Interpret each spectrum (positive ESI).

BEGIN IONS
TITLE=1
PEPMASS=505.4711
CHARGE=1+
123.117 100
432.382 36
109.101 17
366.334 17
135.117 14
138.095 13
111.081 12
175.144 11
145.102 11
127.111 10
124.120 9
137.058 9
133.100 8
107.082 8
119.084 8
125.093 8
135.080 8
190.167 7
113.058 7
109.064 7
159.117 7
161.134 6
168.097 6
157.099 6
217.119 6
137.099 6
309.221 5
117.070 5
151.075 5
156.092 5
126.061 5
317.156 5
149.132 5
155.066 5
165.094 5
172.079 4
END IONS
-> Small ions: 159.117 C12H15+, 145.102 C11H13+, 135.117 C10H15+, 123.117 C9H15+, 117.070 C9H9+, 111.081 C7H11O+, 109.101 C8H13+. Formula candidates: C32H61N2O2+ 0.48. Retention 14.2 min.

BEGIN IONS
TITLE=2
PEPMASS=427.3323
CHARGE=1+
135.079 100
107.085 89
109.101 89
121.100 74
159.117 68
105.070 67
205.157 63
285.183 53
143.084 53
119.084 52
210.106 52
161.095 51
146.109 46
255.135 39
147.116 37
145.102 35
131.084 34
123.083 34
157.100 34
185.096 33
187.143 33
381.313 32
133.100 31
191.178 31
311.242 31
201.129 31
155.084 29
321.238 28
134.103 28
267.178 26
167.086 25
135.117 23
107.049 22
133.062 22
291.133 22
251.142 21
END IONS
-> Small ions: 159.117 C12H15+, 145.102 C11H13+, 135.117 C10H15+, 109.101 C8H13+, 105.070 C8H9+. Formula candidates: C27H43N2O2+ 0.36. Retention 14.3 min.

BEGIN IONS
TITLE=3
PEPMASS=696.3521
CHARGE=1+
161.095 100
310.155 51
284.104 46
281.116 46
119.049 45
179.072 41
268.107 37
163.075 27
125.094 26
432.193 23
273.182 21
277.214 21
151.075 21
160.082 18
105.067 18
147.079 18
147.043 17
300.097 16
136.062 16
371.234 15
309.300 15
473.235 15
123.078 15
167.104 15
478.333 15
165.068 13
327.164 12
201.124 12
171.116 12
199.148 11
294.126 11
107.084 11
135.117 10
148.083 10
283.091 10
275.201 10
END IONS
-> Small ions: 171.116 C13H15+, 135.117 C10H15+. Retention 14.3 min.

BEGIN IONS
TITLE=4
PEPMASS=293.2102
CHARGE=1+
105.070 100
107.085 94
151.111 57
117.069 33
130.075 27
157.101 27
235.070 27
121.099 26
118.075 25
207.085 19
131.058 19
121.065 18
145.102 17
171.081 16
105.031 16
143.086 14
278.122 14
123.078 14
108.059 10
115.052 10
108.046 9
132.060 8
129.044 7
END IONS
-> Tentative composition C18H29O3+. This ion alone may not settle the call. (p = 0.70). Retention 14.2 min.
Peaks:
- m/z 105.070 C8H9+
- m/z 107.085 C8H11+
- m/z 117.069 C9H9+
- m/z 121.065 C8H9O+
- m/z 143.086 C11H11+
- m/z 145.102 C11H13+
- m/z 151.111 C10H15O+
- m/z 157.101 C12H13+

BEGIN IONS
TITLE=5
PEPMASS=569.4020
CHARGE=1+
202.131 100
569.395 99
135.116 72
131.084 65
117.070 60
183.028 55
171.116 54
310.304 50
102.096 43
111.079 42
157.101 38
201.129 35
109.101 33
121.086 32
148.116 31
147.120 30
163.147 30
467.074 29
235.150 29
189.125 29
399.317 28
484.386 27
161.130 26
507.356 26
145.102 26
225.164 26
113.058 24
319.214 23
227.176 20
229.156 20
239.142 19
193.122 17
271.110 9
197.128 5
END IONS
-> Small ions: 171.116 C13H15+, 157.101 C12H13+, 145.102 C11H13+, 135.116 C10H15+, 117.070 C9H9+, 109.101 C8H13+. Retention 14.4 min.

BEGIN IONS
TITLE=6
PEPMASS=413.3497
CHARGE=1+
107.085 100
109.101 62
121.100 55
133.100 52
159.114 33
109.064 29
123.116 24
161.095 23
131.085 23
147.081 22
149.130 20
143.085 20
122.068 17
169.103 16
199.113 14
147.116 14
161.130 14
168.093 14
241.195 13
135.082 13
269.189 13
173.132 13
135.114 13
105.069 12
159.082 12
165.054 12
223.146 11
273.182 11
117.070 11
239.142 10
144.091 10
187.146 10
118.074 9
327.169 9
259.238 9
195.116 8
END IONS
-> Small ions: 173.132 C13H17+, 131.085 C10H11+, 123.116 C9H15+, 117.070 C9H9+, 109.101 C8H13+, 107.085 C8H11+. Formula candidates: C27H45N2O+ 0.11. Retention 14.4 min.

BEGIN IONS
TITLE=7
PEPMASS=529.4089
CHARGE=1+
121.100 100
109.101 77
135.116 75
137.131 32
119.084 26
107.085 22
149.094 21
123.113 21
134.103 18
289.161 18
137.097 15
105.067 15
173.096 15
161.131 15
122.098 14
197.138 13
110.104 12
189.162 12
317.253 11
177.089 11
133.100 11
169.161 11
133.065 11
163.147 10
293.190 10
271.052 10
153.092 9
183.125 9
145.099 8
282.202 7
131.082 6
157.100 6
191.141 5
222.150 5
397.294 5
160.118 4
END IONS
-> Small ions: 153.092 C9H13O2+, 109.101 C8H13+. Retention 14.4 min.

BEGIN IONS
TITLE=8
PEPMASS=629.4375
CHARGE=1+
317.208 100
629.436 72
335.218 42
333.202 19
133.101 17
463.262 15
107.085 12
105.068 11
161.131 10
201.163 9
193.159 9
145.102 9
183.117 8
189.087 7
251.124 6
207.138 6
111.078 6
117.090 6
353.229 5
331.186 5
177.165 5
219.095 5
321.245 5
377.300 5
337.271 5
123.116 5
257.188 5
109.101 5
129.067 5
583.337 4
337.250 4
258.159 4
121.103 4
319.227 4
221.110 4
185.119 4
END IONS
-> Formula candidates: C33H61N2O9+ 0.69; C36H62NaO7+ 0.28. The first would be C33H60N2O9 as [M+H]+. If C33H61N2O9+: peaks explained: 463.262 C21H39N2O9+, 377.300 C19H41N2O5+, 319.227 C20H31O3+, 257.188 C18H25O+, 251.124 C9H19N2O6+, 221.110 C8H17N2O5+, 207.138 C13H19O2+, 201.163 C15H21+, 193.159 C13H21O+, 189.087 C7H13N2O4+, 183.117 C14H15+, 177.165 C13H21+, 161.131 C12H17+, 145.102 C11H13+, 123.116 C9H15+, 117.090 C6H13O2+, 109.101 C8H13+, 107.085 C8H11+. Retention 14.5 min.

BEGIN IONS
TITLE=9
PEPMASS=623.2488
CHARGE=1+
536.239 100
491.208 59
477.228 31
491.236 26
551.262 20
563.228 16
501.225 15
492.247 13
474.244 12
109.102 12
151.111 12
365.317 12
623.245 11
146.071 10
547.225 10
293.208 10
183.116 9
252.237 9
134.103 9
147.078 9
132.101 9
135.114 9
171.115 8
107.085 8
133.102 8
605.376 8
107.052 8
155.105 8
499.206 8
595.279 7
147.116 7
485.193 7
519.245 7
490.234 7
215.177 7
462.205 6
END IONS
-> Mass differences fit C2H4O2 to 563.228, C5H8O4 to 491.208. Small ions: 109.102 C8H13+. Retention 14.2 min.

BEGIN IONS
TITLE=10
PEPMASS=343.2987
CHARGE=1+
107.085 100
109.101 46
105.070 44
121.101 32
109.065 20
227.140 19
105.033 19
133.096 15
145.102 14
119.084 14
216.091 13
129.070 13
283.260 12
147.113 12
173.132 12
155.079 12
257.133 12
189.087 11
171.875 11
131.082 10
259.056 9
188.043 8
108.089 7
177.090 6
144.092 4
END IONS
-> Formula candidates: C24H39O+ 0.57. If C24H39O+: fragments: 173.132 C13H17+, 145.102 C11H13+, 129.070 C10H9+, 119.084 C9H11+, 109.101 C8H13+, 109.065 C7H9O+, 107.085 C8H11+, 105.070 C8H9+, 105.033 C7H5O+. Retention 14.5 min.

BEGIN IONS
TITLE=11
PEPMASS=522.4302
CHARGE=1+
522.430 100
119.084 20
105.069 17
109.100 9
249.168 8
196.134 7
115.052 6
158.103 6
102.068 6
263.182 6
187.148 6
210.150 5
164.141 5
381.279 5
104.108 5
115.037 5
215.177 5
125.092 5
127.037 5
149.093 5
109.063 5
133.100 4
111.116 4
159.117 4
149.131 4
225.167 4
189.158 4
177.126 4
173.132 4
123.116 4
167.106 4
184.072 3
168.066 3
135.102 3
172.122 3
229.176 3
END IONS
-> Small ions: 173.132 C13H17+, 159.117 C12H15+, 123.116 C9H15+, 111.116 C8H15+, 104.108 C5H14NO+. Possible markers: 104.108 (choline). Retention 14.4 min.

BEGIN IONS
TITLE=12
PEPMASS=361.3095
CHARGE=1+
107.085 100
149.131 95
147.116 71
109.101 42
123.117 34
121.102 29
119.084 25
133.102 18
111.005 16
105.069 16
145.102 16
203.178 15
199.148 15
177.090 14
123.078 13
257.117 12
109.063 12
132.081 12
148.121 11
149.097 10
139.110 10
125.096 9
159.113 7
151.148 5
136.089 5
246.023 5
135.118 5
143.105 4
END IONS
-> Tentative composition C24H41O2+. (p = 0.67). Retention 14.4 min.
Peaks:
- m/z 105.069 C8H9+
- m/z 107.085 C8H11+
- m/z 109.063 C7H9O+
- m/z 109.101 C8H13+
- m/z 119.084 C9H11+
- m/z 123.117 C9H15+
- m/z 125.096 C8H13O+
- m/z 143.105 C8H15O2+
- m/z 145.102 C11H13+
- m/z 147.116 C11H15+
- m/z 149.131 C11H17+
- m/z 151.148 C11H19+
- m/z 177.090 C11H13O2+
- m/z 203.178 C15H23+

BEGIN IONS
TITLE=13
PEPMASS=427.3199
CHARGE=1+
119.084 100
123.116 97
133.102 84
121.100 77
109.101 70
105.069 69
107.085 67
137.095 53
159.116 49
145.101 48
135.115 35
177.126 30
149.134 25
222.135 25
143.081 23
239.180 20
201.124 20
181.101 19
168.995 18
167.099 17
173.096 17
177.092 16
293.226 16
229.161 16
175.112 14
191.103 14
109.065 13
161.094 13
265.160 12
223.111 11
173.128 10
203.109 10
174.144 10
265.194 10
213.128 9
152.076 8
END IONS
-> Tentative composition C28H43O3+. (p = 0.81). Retention 14.3 min.
Peaks:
- m/z 105.069 C8H9+
- m/z 107.085 C8H11+
- m/z 109.065 C7H9O+
- m/z 109.101 C8H13+
- m/z 119.084 C9H11+
- m/z 123.116 C9H15+
- m/z 137.095 C9H13O+
- m/z 145.101 C11H13+
- m/z 159.116 C12H15+
- m/z 161.094 C11H13O+
- m/z 173.096 C12H13O+
- m/z 175.112 C12H15O+
- m/z 177.126 C12H17O+
- m/z 181.101 C14H13+
- m/z 213.128 C15H17O+
- m/z 223.111 C16H15O+
- m/z 239.180 C18H23+
- m/z 265.194 C20H25+
- m/z 293.226 C22H29+

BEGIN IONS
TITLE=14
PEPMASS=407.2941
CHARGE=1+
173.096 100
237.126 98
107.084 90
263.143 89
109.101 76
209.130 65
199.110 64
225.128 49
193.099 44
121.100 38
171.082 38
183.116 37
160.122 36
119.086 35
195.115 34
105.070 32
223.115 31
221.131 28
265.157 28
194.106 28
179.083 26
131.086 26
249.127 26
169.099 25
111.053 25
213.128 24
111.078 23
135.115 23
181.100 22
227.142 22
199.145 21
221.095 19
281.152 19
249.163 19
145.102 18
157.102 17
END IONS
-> Formula candidates: C28H39O2+ 0.73. If C28H39O2+: peaks explained: 281.152 C19H21O2+, 265.157 C19H21O+, 263.143 C19H19O+, 249.163 C19H21+, 249.127 C18H17O+, 237.126 C17H17O+, 227.142 C16H19O+, 225.128 C16H17O+, 221.131 C17H17+, 221.095 C16H13O+, 213.128 C15H17O+, 209.130 C16H17+, 199.110 C14H15O+, 195.115 C15H15+, 193.099 C15H13+, 183.116 C14H15+, 181.100 C14H13+, 173.096 C12H13O+, 145.102 C11H13+, 135.115 C10H15+, 131.086 C10H11+, 119.086 C9H11+, 109.101 C8H13+, 107.084 C8H11+, 105.070 C8H9+. Retention 14.3 min.

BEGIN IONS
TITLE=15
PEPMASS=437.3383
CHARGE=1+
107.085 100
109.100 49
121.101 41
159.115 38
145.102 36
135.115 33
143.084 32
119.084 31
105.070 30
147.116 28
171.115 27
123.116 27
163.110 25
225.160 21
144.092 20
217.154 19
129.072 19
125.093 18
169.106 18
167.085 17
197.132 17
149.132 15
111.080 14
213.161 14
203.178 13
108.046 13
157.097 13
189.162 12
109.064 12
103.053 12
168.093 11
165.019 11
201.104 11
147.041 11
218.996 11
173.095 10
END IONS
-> Small ions: 123.116 C9H15+, 105.070 C8H9+. Retention 14.4 min.

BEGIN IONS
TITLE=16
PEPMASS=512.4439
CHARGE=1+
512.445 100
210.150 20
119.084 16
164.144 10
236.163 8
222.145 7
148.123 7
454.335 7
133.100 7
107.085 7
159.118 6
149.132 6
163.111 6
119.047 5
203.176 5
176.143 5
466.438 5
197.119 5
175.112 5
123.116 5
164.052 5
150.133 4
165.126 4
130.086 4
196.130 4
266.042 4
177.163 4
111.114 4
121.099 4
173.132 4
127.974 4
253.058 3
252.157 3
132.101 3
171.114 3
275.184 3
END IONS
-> Mass differences fit CH2O2 to 466.438. Small ions: 173.132 C13H17+, 149.132 C11H17+, 123.116 C9H15+, 107.085 C8H11+. Retention 14.5 min.

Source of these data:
Organism: Oldenlandia diffusa
Mass spectrometer: 6545 Q-TOF LC/MS
Study design: Herbal medicine extract of Oldenlandia diffusa (BHSSC) was prepared with 50% ethanol and profiled by LC-Q-TOF in positive ion mode. Five replicate data-dependent acquisition runs are provided with no comparison groups.
Preparation in this study: 50% ethanol extract; LC-Q-TOF (Agilent 6545), positive ion mode, data-dependent acquisition.
Extract: 50% ethanol
Material: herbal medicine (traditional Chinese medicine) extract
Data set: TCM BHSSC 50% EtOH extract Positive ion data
Tags: TCM, 50% EtOH extract
Repository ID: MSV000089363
